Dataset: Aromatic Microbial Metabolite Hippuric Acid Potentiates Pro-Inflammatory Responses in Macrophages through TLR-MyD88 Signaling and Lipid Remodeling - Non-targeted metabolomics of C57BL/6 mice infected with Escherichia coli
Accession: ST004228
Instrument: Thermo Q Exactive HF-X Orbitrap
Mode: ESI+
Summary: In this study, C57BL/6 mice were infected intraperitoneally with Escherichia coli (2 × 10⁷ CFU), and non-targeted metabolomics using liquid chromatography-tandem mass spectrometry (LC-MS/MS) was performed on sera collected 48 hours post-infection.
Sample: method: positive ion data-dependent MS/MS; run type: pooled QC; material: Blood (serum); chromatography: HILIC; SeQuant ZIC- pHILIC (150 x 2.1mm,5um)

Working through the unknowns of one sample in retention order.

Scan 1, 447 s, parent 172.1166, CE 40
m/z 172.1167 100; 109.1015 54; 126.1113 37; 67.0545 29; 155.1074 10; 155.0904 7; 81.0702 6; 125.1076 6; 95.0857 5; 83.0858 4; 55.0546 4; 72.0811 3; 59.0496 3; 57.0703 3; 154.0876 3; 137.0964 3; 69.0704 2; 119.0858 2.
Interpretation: Ion formula probably C9H18NS+. Confidence 0.80. The spectrum may be mixed.
Peak assignments: 55.0546 = C4H7+ loss of C5H11NS; 57.0703 = C4H9+ loss of C5H9NS; 67.0545 = C5H7+ loss of C4H11NS; 69.0704 = C5H9+ loss of C4H9NS; 72.0811 = C4H10N+ loss of C5H8S; 81.0702 = C6H9+ loss of C3H9NS; 83.0858 = C6H11+ loss of C3H7NS; 95.0857 = C7H11+ loss of C2H7NS; 109.1015 = C8H13+ loss of CH5NS; 172.1167 = C9H18NS+ precursor

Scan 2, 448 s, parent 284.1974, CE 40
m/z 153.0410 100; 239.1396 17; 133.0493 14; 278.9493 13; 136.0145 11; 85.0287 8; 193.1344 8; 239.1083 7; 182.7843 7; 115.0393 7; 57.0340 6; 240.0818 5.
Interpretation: Neutral losses: C2H7N to 239.1396. Fragments with one fitting formula: 115.0393 C5H7O3+, 85.0287 C4H5O2+, 57.0340 C3H5O+.

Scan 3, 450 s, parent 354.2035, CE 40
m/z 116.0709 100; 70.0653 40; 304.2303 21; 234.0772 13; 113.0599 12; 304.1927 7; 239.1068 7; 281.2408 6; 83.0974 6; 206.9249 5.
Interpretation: Ion formula probably C17H28N3O5+. Confidence 0.51.
Peak assignments: 70.0653 = C4H8N+; 113.0599 = C6H9O2+; 116.0709 = C5H10NO2+; 239.1068 = C16H15O2+ loss of CH13N3O3

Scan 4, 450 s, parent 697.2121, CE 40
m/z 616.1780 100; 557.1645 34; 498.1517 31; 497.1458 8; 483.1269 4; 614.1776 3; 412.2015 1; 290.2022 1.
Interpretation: Tentative formulas, best first: C33H38NaO15+, score 0.59; C28H42O18P+, score 0.38. If right, neutral C33H38O15, [M+Na]+. Under C33H38NaO15+: fragment formulas: 557.1645 C26H30NaO12+, 497.1458 C26H25O10+, 483.1269 C23H24NaO10+.

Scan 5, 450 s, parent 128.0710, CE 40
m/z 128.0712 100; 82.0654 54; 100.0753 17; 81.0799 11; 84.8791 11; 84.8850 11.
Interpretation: Neutral losses: CO to 100.0753, CH2O2 to 82.0654. Fragments with one fitting formula: 82.0654 C5H8N+.

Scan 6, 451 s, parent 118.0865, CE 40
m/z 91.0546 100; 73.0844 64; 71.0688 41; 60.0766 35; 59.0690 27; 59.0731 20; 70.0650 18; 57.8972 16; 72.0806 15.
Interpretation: Ion formula probably C5H12NO2+. Much of the strong signal is not assigned to this ion.

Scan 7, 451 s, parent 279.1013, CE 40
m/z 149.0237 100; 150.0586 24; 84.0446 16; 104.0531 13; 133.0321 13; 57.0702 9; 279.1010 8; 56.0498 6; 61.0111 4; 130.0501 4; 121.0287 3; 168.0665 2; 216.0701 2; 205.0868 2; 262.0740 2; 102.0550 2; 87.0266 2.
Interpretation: [M+H]+ of C10H18N2O5S, probably gamma-Glutamylmethionine, CSCCC(NC(=O)CCC(N)C(=O)O)C(=O)O. Confidence 0.71. The spectrum may be mixed.
Structure candidates for C10H18N2O5S [M+H]+, most likely first: gamma-Glutamylmethionine, CSCCC(NC(=O)CCC(N)C(=O)O)C(=O)O: 71%; other: 29%
Peak assignments: 56.0498 = C3H6N+; 57.0702 = C4H9+; 84.0446 = C4H6NO+ loss of C6H13NO4S; 104.0531 = C4H10NS+ loss of C6H9NO5; 133.0321 = C5H9O2S+ from *C(CCSC)C(=O)O; 149.0237 = C8H5O3+ loss of C2H14N2O2S; 150.0586 = C5H12NO2S+ from *NC(CCSC)C(=O)O; 279.1010 = C10H19N2O5S+ precursor

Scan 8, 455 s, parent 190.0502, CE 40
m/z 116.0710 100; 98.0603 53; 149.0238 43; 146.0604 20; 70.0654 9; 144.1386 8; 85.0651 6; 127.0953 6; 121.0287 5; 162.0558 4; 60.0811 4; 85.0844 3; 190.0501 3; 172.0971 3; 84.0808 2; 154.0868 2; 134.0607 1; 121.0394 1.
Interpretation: Ion formula probably C10H8NO3+. The spectrum may be mixed.
